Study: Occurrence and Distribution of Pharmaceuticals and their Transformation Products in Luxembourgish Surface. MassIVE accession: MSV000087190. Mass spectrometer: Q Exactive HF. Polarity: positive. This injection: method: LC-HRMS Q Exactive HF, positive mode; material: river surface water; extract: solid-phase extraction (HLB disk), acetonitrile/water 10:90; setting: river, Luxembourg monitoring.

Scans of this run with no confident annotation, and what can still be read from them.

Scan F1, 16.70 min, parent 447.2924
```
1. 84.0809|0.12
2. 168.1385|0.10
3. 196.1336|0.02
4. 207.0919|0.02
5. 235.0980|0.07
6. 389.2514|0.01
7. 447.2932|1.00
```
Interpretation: Fragments with one fitting formula: 84.0809 C5H10N+.

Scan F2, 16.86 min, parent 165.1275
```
1. 95.0493|0.12 = C6H7O+ (C5H10 lost)
2. 95.0856|0.06 = C7H11+ (C4H6O lost)
3. 105.0700|0.06 = C8H9+ (C3H8O lost)
4. 107.0857|0.07 = C8H11+ (C3H6O lost)
5. 109.0649|0.06 = C7H9O+ (C4H8 lost)
6. 109.1013|0.06 = C8H13+ (C3H4O lost)
7. 119.0191|0.20
8. 119.0857|0.12 = C9H11+ (C2H6O lost)
9. 123.0805|0.07 = C8H11O+ (C3H6 lost)
10. 137.0297|0.06
11. 137.0962|0.06 = C9H13O+ (C2H4 lost)
12. 147.0805|0.06
13. 147.1170|0.07 = C11H15+ (H2O lost)
14. 165.1276|1.00 = C11H17O+ precursor
```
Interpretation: Composition C11H17O+; not identified further.

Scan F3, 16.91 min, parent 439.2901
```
1. 57.0338|0.04
2. 59.0494|1.00 = C3H7O+
3. 85.0649|0.03
4. 103.0755|0.18 = C5H11O2+
5. 117.0912|0.07 = C6H13O2+
6. 131.0705|0.65 = C6H11O3+
7. 178.0779|0.04
8. 180.0810|0.16
9. 190.0654|0.14
10. 205.0555|0.05
11. 206.0841|0.07
12. 207.0919|0.76
13. 208.0959|0.04
14. 235.0981|0.37 = C13H15O4+
```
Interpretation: C21H43O9+; most likely C21H42O9 as [M+H]+. No structure assigned.
Chance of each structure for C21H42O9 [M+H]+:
- CC(O)COC(C)COC(C)COC(C)COC(C)COC(C)COC(C)C(=O)O (in silico): 17%
- CC(O)COC(C)COC(C)COC(C)COC(C)COC(C)COCCC(=O)O: 8%
- other: 75%

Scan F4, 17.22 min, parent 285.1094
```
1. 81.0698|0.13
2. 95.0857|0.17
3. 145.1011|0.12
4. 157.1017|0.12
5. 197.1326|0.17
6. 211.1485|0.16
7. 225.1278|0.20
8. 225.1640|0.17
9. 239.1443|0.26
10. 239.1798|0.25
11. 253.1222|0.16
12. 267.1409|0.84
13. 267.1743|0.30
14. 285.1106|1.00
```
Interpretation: C15H18NaO4+; most likely C15H18O4 as [M+Na]+. No structure assigned.

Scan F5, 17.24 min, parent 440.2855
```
1. 57.0337|0.05 = C3H5O+
2. 59.0494|0.12 = C3H7O+
3. 69.0700|0.73 = C5H9+
4. 87.0806|0.06 = C5H11O+
5. 97.0650|0.05 = C6H9O+
6. 103.0391|0.07 = C4H7O3+
7. 115.0756|1.00 = C6H11O2+
8. 117.0548|0.13 = C5H9O3+
9. 133.0861|0.13 = C6H13O3+
10. 147.1019|0.09 = C7H15O3+
11. 155.1068|0.27 = C9H15O2+
12. 173.1176|0.22 = C9H17O3+
13. 422.2007|0.04
14. 440.2791|0.04
```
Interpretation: Tentative composition C20H42NO9+.

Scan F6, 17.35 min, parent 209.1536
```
1. 57.0702|0.09 = C4H9+ (C9H12O2 lost)
2. 95.0857|0.10 = C7H11+ (C6H10O2 lost)
3. 98.9844|1.00
4. 107.0857|0.15 = C8H11+ (C5H10O2 lost)
5. 121.1013|0.12 = C9H13+ (C4H8O2 lost)
6. 135.1169|0.14 = C10H15+ (C3H6O2 lost)
7. 149.0964|0.14 = C10H13O+ (C3H8O lost)
8. 149.1328|0.26 = C11H17+ (C2H4O2 lost)
9. 163.1120|0.10 = C11H15O+ (C2H6O lost)
10. 163.1483|0.26 = C12H19+ (CH2O2 lost)
11. 165.1276|0.15 = C11H17O+ (C2H4O lost)
12. 181.1015|0.23
13. 191.1432|0.24 = C13H19O+ (H2O lost)
14. 209.1542|0.85 = C13H21O2+ precursor
```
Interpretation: Composition C13H21O2+; not identified further.

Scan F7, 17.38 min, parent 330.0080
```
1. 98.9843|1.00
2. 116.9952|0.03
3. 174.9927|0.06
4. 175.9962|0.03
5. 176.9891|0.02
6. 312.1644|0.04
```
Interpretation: C10H14KN2O4S2+; most likely C10H14N2O4S2 as [M+K]+. No structure assigned. Likely class: Benzene and substituted derivatives. The selected precursor is its M+1 isotope peak.

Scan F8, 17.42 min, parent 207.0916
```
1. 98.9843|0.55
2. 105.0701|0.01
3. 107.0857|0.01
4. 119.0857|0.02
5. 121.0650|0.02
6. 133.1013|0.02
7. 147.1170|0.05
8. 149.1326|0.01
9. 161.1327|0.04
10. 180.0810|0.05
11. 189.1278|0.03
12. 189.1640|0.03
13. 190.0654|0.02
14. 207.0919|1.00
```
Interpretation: Tentative composition C14H11N2+. This spectrum alone may not be enough to confirm it.

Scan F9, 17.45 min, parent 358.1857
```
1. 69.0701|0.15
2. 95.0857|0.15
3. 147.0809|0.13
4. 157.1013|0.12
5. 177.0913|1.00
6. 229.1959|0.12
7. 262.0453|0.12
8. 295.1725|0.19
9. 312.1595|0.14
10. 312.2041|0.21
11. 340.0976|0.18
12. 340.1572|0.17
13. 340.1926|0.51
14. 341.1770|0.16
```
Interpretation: Tentative composition C17H28NO7+. This spectrum alone may not be enough to confirm it.

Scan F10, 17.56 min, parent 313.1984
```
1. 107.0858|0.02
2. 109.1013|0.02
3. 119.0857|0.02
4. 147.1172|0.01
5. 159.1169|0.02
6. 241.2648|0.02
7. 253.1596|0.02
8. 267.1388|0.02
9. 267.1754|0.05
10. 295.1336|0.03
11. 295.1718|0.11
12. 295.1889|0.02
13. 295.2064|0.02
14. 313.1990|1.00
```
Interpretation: Neutral losses: H2O to 295.1889. Fragments with one fitting formula: 159.1169 C12H15+, 147.1172 C11H15+, 119.0857 C9H11+, 109.1013 C8H13+, 107.0858 C8H11+.

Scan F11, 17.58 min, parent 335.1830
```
1. 95.0857|0.03 = C7H11+
2. 109.1013|0.03 = C8H13+
3. 121.1012|0.03 = C9H13+
4. 135.0805|0.02 = C9H11O+
5. 181.1208|0.02 = C9H18NaO2+ (C8H10O3 lost)
6. 220.1071|0.08
7. 271.2054|0.02
8. 289.2157|0.02
9. 299.2012|0.03
10. 303.1586|0.03 = C16H24NaO4+ (CH4O lost)
11. 317.1556|0.04
12. 317.1735|0.09 = C17H26NaO4+ (H2O lost)
13. 317.2085|0.03
14. 335.1832|1.00 = C17H28NaO5+ precursor
```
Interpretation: Tentative composition C17H28NaO5+. This scan alone may not settle the call.
Chance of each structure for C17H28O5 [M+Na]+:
- Arteether, CCOC1OC2OC3(C)CCC4C(C)CCC(C1C)C24OO3: 16%
- CC1CCC2C(C)C(CCO)OC3OC4(C)CCC1C32OO4: 3%
- other: 81%

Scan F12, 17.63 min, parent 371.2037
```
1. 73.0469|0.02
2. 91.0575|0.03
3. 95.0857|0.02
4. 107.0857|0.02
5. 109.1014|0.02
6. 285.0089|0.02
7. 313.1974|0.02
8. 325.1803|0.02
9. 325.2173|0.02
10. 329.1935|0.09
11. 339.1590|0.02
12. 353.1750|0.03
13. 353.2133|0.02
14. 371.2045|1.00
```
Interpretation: Neutral losses: C2H2O to 329.1935. Fragments with one fitting formula: 109.1014 C8H13+, 107.0857 C8H11+, 95.0857 C7H11+.

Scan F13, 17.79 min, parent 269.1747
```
1. 57.0701|0.47 = C4H9+
2. 95.0857|0.86 = C7H11+ (C8H14O4 lost)
3. 107.0857|0.41 = C8H11+ (C7H14O4 lost)
4. 109.1014|0.74 = C8H13+ (C7H12O4 lost)
5. 123.1172|0.42 = C9H15+ (C6H10O4 lost)
6. 153.0912|0.45 = C9H13O2+ (C6H12O2 lost)
7. 165.1638|0.40 = C12H21+ (C3H4O4 lost)
8. 209.1326|0.71
9. 223.1483|1.00
10. 241.1587|0.45
11. 251.1070|0.40
12. 251.1429|0.70
13. 251.1800|0.50
14. 269.1728|0.98 = C15H25O4+ precursor
```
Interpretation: Tentative composition C15H25O4+.

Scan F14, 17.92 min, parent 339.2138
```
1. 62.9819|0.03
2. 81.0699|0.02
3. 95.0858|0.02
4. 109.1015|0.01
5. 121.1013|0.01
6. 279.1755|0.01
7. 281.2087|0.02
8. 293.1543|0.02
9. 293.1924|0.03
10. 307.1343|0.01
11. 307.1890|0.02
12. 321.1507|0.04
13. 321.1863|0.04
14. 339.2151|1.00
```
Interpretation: Neutral losses: CH4O to 307.1890. Fragments with one fitting formula: 121.1013 C9H13+, 109.1015 C8H13+, 95.0858 C7H11+, 81.0699 C6H9+.

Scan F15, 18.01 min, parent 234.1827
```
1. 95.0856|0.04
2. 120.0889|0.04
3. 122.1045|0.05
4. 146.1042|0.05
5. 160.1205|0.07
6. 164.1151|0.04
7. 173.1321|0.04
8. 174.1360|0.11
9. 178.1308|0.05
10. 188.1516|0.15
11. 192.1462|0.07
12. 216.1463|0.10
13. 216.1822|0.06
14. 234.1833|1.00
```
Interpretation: Composition C13H25NNaO+; not identified further. Another ion of the same compound would help confirm this.

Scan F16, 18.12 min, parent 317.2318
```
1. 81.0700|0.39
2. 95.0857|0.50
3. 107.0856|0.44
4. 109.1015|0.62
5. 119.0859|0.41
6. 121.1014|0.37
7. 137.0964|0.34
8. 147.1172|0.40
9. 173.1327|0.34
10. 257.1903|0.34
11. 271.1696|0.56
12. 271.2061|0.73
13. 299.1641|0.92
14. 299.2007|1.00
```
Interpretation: Fragments with one fitting formula: 173.1327 C13H17+, 147.1172 C11H15+, 121.1014 C9H13+, 119.0859 C9H11+, 109.1015 C8H13+, 107.0856 C8H11+, 95.0857 C7H11+, 81.0700 C6H9+.

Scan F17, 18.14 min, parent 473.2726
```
1. 95.0856|0.01 = C7H11+
2. 107.0857|0.01 = C8H11+
3. 109.1013|0.01 = C8H13+
4. 121.1015|0.01 = C9H13+
5. 133.1013|0.01 = C10H13+
6. 135.1170|0.01 = C10H15+
7. 147.1171|0.01 = C11H15+
8. 173.1331|0.01 = C13H17+
9. 208.0560|0.01
10. 339.1209|0.01
11. 401.2516|0.06 = C19H38NaO7+ (C3H4O2 lost)
12. 415.2670|0.07 = C20H40NaO7+ (C2H2O2 lost)
13. 455.2630|0.06 = C22H40NaO8+ (H2O lost)
14. 473.2727|1.00 = C22H42NaO9+ precursor
```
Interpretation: Tentative composition C22H42NaO9+. Another ion of the same compound would help confirm this.

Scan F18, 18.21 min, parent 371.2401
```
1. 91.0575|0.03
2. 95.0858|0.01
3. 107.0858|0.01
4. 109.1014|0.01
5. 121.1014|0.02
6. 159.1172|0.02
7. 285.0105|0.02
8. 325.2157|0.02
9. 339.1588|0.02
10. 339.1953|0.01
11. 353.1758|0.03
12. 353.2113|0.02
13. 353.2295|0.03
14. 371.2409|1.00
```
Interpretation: Neutral losses: H2O to 353.2295. Fragments with one fitting formula: 159.1172 C12H15+, 121.1014 C9H13+, 109.1014 C8H13+, 107.0858 C8H11+, 95.0858 C7H11+.

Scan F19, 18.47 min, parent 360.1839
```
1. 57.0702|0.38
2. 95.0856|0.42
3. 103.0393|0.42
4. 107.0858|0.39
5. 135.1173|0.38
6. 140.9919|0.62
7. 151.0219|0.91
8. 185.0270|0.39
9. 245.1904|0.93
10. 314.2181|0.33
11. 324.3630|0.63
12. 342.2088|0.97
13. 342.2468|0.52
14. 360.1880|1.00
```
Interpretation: Tentative composition C17H30NO5S+. This scan alone may not settle the call.

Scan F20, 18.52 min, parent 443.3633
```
1. 95.0858|0.28 = C7H11+
2. 107.0859|0.25 = C8H11+
3. 109.1016|0.23 = C8H13+
4. 133.1018|0.22 = C10H13+
5. 135.1173|0.14 = C10H15+
6. 159.1174|0.15 = C12H15+
7. 163.1123|0.15 = C11H15O+
8. 167.1054|0.16
9. 222.1855|1.00 = C14H24NO+
10. 315.1216|0.18
11. 371.2412|0.49
12. 385.2582|0.16
13. 411.2495|0.60
14. 425.2507|0.35
```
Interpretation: Tentative composition C28H47N2O2+.

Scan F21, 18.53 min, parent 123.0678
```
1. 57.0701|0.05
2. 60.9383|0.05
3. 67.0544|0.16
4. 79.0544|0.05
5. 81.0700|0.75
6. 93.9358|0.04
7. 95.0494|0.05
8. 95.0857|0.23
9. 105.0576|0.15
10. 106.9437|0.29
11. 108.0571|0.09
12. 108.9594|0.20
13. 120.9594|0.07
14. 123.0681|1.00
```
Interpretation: Neutral losses: H2O to 105.0576. Fragments with one fitting formula: 95.0494 C6H7O+, 81.0700 C6H9+, 79.0544 C6H7+, 67.0544 C5H7+, 57.0701 C4H9+.

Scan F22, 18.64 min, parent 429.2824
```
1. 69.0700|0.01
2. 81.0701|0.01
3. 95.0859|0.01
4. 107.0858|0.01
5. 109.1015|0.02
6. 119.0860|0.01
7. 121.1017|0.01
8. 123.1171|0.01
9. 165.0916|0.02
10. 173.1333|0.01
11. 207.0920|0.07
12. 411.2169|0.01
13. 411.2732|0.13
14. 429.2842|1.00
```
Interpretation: Neutral losses: H2O to 411.2732. Fragments with one fitting formula: 173.1333 C13H17+, 123.1171 C9H15+, 121.1017 C9H13+, 119.0860 C9H11+, 109.1015 C8H13+, 107.0858 C8H11+, 95.0859 C7H11+, 81.0701 C6H9+, 69.0700 C5H9+.

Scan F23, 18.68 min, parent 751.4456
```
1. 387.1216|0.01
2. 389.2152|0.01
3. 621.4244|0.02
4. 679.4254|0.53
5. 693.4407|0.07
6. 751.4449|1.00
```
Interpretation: Candidate ion formulas, none certain: C35H68NaO15+ (score 0.24, explains 87%).

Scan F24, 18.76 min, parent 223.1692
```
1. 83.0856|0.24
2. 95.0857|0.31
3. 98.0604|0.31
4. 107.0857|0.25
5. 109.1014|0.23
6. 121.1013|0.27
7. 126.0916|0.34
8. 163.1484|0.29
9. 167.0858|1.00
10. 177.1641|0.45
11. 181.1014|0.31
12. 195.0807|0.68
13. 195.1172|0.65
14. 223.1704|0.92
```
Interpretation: C14H23O2+; most likely C14H22O2 as [M+H]+. No structure assigned.

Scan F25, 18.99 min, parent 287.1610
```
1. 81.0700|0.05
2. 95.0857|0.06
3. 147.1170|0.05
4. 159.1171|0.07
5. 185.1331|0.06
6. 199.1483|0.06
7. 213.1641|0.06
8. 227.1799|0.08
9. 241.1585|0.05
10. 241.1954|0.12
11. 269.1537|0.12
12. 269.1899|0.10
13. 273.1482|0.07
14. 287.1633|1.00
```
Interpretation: Fragments with one fitting formula: 159.1171 C12H15+, 147.1170 C11H15+, 95.0857 C7H11+, 81.0700 C6H9+.

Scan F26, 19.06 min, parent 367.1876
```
1. 95.0856|0.10 = C7H11+
2. 107.0858|0.06 = C8H11+
3. 109.1014|0.09 = C8H13+
4. 121.1014|0.06 = C9H13+
5. 123.1172|0.06 = C9H15+
6. 135.1169|0.06 = C10H15+
7. 299.1598|0.05
8. 321.2241|0.14
9. 332.2018|0.05
10. 335.1655|0.07
11. 335.2194|0.05
12. 349.1805|0.13
13. 349.2184|0.29
14. 367.1885|1.00 = C21H28NaO4+ precursor
```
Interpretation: Tentative composition C21H28NaO4+.

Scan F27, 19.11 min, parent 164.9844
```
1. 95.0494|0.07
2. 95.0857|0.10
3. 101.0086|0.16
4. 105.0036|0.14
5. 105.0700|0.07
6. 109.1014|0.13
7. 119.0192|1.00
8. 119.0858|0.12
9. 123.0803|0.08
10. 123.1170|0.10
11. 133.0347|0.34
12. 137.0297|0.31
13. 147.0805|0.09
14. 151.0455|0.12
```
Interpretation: Unassigned.

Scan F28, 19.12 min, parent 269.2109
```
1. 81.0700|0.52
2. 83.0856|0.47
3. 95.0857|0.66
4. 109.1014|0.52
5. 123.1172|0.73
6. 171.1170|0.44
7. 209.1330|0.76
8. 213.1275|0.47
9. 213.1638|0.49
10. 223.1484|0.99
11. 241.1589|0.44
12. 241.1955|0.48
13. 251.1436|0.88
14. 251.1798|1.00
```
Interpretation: Tentative composition C16H29O3+. This scan alone may not settle the call.

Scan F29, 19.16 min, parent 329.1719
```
1. 81.0701|0.04 = C6H9+
2. 95.0858|0.06 = C7H11+
3. 107.0858|0.04 = C8H11+
4. 109.1014|0.06 = C8H13+
5. 121.1015|0.05 = C9H13+
6. 269.1902|0.04
7. 283.2059|0.06
8. 297.1477|0.04 = C17H22NaO3+ (CH4O lost)
9. 297.1855|0.10
10. 311.1627|0.05 = C18H24NaO3+ (H2O lost)
11. 311.2005|0.09
12. 311.2376|0.04
13. 315.1962|0.05
14. 329.1727|1.00 = C18H26NaO4+ precursor
```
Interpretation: Tentative composition C18H26NaO4+. This spectrum alone may not be enough to confirm it.
